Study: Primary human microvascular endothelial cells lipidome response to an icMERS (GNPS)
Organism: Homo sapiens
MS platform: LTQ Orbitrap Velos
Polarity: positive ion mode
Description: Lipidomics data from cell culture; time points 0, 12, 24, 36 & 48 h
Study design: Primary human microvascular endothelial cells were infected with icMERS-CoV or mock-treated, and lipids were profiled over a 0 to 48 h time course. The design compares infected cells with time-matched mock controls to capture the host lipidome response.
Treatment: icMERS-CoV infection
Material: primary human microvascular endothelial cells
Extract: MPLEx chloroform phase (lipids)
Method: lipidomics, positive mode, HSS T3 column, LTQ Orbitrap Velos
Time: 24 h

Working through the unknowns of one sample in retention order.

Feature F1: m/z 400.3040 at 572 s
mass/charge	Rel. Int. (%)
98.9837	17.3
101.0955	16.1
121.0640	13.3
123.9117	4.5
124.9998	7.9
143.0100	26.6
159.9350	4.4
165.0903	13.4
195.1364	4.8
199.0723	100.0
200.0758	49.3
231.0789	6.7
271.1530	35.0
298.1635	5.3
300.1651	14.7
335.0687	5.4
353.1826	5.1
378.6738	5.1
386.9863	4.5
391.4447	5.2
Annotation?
The ion is C22H42NO5+. This scan alone may not settle the call. Some main peaks are unassigned, so the spectrum may be mixed.

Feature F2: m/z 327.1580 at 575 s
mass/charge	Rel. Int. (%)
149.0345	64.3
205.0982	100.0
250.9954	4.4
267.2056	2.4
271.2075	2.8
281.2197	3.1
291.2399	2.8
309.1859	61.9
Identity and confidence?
The ion is C20H23O4+. This scan alone may not settle the call. Some main peaks are unassigned, so the spectrum may be mixed.

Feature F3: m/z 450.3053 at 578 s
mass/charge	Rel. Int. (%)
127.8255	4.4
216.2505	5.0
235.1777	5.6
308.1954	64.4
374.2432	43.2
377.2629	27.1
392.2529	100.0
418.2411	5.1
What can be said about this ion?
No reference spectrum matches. No confident formula.
